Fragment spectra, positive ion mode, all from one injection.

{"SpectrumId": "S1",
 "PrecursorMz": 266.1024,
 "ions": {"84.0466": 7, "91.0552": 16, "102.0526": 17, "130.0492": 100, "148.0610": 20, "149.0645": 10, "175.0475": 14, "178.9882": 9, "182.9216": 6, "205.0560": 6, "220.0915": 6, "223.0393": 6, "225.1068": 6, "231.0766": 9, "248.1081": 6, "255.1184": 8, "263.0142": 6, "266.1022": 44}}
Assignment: Likely formula C13H15NO5 ([M+H]+, ion C13H16NO5+). A better scan would help confirm this. (p = 0.81). tR 1.9 min.
Possible structures for C13H15NO5 [M+H]+ (probability): N-Phenylacetylglutamic acid, O=C(O)CCC(NC(=O)Cc1ccccc1)C(=O)O 0.19; other 0.81
Peak assignments: 91.0552: C7H7+; 130.0492: C5H8NO3+; 148.0610: C5H10NO4+; 266.1022: C13H16NO5+ precursor

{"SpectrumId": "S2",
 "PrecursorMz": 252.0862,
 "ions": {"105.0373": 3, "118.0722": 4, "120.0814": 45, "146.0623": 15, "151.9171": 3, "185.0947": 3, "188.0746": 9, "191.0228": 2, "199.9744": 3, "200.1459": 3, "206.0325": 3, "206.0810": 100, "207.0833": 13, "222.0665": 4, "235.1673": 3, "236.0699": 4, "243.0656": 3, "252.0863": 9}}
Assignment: [M+H]+ of C12H13NO5; best candidate, uncertain: n-carboxyacetyl-d-phenylalanine, O=C(O)CC(=O)NC(Cc1ccccc1)C(=O)O. A better scan would help confirm this. (p = 0.51). tR 2.0 min.
Possible structures for C12H13NO5 [M+H]+ (probability): n-carboxyacetyl-d-phenylalanine, O=C(O)CC(=O)NC(Cc1ccccc1)C(=O)O 0.51; other 0.49
Peak assignments: 120.0814: C8H10N+; 206.0810: C11H12NO3+ loss of CH2O2; 252.0863: C12H14NO5+ precursor

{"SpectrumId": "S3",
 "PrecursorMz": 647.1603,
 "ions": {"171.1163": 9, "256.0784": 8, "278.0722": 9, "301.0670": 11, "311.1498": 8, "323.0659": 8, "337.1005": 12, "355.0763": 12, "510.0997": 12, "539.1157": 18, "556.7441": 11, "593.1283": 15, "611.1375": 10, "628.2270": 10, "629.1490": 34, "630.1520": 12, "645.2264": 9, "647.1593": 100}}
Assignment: Ion formula probably C28H32NaO16+. A better scan would help confirm this. (p = 0.75). tR 2.0 min.
Peak assignments: 171.1163: C13H15+; 311.1498: C16H23O6+; 629.1490: C28H30NaO15+ loss of H2O; 647.1593: C28H32NaO16+ precursor

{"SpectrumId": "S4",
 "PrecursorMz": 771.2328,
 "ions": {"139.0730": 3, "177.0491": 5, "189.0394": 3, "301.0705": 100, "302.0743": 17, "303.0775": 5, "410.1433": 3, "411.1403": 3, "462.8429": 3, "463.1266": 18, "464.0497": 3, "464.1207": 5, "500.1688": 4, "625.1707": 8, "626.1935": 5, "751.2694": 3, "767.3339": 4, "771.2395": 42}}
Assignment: Likely formula C34H42O20 ([M+H]+, ion C34H43O20+). (p = 0.75). tR 2.1 min.
Peak assignments: 301.0705: C16H13O6+; 625.1707: C28H33O16+; 771.2395: C34H43O20+ precursor

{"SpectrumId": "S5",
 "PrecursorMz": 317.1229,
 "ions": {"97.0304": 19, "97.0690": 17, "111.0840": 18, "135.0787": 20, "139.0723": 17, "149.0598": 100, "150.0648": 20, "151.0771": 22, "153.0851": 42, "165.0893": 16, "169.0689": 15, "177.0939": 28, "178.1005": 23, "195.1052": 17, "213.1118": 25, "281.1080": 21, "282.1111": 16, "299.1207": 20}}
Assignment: Ion formula probably C14H21O8+. A better scan would help confirm this. Much of the strong signal is not assigned to this ion. tR 2.0 min.

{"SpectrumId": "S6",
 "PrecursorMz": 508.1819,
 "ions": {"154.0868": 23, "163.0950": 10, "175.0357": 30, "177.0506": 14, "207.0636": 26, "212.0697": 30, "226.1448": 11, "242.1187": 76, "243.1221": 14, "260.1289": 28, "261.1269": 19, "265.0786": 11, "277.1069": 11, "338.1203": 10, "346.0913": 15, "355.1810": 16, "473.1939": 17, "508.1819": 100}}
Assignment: Likely formula C24H29NO11 ([M+H]+, ion C24H30NO11+). A better scan would help confirm this. (p = 0.86). tR 2.2 min.
Peak assignments: 154.0868: C8H12NO2+; 163.0950: C7H15O4+; 207.0636: C11H11O4+; 212.0697: C13H10NO2+; 226.1448: C12H20NO3+; 242.1187: C15H16NO2+; 260.1289: C15H18NO3+; 261.1269: C19H17O+; 277.1069: C15H17O5+; 346.0913: C17H16NO7+; 508.1819: C24H30NO11+ precursor

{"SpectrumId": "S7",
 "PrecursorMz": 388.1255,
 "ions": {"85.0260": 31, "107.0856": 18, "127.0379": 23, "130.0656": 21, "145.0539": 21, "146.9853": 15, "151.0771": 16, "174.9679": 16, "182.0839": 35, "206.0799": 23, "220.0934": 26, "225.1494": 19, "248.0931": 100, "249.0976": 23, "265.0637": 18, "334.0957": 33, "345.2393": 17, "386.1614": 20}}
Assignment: Ion formula probably C16H22NO10+. A better scan would help confirm this. tR 2.2 min.

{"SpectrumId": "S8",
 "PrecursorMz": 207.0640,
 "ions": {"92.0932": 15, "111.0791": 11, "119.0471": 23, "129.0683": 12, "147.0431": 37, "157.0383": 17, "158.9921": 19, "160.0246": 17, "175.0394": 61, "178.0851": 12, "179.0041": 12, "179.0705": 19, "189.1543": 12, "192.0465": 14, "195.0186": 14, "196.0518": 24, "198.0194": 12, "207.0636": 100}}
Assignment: Ion formula probably C11H11O4+. tR 2.1 min.

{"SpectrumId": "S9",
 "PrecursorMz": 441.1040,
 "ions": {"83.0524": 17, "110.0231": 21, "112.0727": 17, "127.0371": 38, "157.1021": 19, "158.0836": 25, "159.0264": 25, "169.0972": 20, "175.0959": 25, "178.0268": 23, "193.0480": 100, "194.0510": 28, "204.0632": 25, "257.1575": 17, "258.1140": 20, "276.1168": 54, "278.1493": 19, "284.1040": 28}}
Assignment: Ion formula probably C19H21O12+. A better scan would help confirm this. Much of the strong signal is not assigned to this ion. tR 2.1 min.

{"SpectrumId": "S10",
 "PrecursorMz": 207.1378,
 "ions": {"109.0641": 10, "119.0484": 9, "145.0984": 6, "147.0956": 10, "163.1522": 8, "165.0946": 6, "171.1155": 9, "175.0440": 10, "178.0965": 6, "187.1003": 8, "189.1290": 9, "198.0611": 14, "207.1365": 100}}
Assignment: Ion formula probably C13H19O2+. tR 2.2 min.

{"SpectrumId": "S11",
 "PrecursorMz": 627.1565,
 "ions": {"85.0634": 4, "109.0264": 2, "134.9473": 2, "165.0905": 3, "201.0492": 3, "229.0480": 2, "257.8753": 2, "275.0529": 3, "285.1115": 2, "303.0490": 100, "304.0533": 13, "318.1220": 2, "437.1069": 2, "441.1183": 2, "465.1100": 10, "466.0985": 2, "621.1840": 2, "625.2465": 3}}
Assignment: Likely formula C27H30O17 ([M+H]+, ion C27H31O17+). Class: Flavonoids. (p = 0.89). tR 2.1 min.
Possible structures for C27H30O17 [M+H]+ (probability): q-Gal-glu, O=c1c(OC2OC(CO)C(O)C(O)C2O)c(-c2ccc(O)c(O)c2)oc2cc(OC3OC(CO)C(O)C(O)C3O)cc(O)c12 0.41; Quercetin-3,4'-O-di-beta-glucoside, O=c1c(OC2OC(CO)C(O)C(O)C2O)c(-c2ccc(OC3OC(CO)C(O)C(O)C3O)c(O)c2)oc2cc(O)cc(O)c12 0.08; Linocinamarin, O=c1c(OC2OC(CO)C(O)C(O)C2O)c(-c2ccc(O)cc2)oc2c(OC3OC(CO)C(O)C(O)C3O)c(O)cc(O)c12 0.07; Quercetin 3-gentiobioside, O=c1c(OC2OC(COC3OC(CO)C(O)C(O)C3O)C(O)C(O)C2O)c(-c2ccc(O)c(O)c2)oc2cc(O)cc(O)c12 0.04; other 0.40
Peak assignments: 303.0490: C15H11O7+

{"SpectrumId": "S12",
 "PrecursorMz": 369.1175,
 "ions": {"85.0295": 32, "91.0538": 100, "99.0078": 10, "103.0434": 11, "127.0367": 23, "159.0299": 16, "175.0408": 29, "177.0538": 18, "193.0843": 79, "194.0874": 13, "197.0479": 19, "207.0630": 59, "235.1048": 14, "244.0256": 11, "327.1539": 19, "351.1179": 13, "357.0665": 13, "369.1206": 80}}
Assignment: Ion formula probably C17H21O9+. (p = 0.63). tR 2.1 min.
Peak assignments: 85.0295: C4H5O2+; 91.0538: C7H7+; 99.0078: C4H3O3+; 159.0299: C6H7O5+; 177.0538: C10H9O3+; 193.0843: C11H13O3+; 207.0630: C11H11O4+; 369.1206: C17H21O9+ precursor

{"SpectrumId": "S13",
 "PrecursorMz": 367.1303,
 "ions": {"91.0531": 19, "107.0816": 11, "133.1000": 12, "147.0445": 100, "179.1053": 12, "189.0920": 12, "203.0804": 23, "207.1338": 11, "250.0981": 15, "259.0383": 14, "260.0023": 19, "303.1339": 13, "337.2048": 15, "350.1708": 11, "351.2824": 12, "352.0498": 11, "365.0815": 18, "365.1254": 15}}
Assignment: Formula candidates: C20H19N2O5+ 0.09. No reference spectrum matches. tR 2.0 min.

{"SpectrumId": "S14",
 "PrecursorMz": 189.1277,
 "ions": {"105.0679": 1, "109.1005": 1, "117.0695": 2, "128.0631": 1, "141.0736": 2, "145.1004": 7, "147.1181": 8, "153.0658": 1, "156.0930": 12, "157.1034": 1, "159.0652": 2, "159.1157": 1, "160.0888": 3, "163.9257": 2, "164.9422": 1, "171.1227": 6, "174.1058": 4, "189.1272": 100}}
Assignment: Likely formula C13H16O ([M+H]+, ion C13H17O+). (p = 0.81). tR 2.2 min.
Possible structures for C13H16O [M+H]+ (probability): 3,3,5,6-Tetramethyl-1-indanone, Cc1cc2c(cc1C)C(C)(C)CC2=O 0.18; 4,6,10-trimethylspiro[4.5]deca-3,6,9-trien-8-one, CC1=CCCC12C(C)=CC(=O)C=C2C 0.06; 6-ethyl-3,3-dimethyl-2H-inden-1-one, CCc1ccc2c(c1)C(=O)CC2(C)C 0.05; other 0.71
Peak assignments: 109.1005: C8H13+ loss of C5H4O; 117.0695: C9H9+ loss of C4H8O; 145.1004: C11H13+ loss of C2H4O; 147.1181: C11H15+ loss of C2H2O; 159.1157: C12H15+ loss of CH2O; 189.1272: C13H17O+ precursor

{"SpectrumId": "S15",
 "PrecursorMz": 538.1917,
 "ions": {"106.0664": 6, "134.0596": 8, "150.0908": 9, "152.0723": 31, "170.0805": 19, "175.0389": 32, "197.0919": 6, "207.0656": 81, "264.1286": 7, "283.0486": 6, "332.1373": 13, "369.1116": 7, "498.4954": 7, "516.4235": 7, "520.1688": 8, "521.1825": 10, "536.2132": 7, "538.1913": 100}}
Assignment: Likely formula C25H31NO12 ([M+H]+, ion C25H32NO12+). A better scan would help confirm this. (p = 0.92). tR 2.1 min.
Possible structures for C25H31NO12 [M+H]+ (probability): COc1cc(C=CC(=O)OCC2OC(OCc3cnc(C)c(O)c3CO)C(O)C(O)C2O)cc(OC)c1O (in silico) 0.16; other 0.84
Peak assignments: 106.0664: C7H8N+; 134.0596: C8H8NO+; 150.0908: C9H12NO+; 170.0805: C8H12NO3+; 175.0389: C10H7O3+; 207.0656: C11H11O4+; 538.1913: C25H32NO12+ precursor

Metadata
Species: Citrus sinensis
MS platform: maXis 4G
Preparation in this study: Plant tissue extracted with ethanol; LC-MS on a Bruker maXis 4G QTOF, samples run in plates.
Sample metadata: material: Leaf; genotype: rootstock: Swingle; hlb disease rating: 1; strain: Hamlin; health: Survivor
Dataset: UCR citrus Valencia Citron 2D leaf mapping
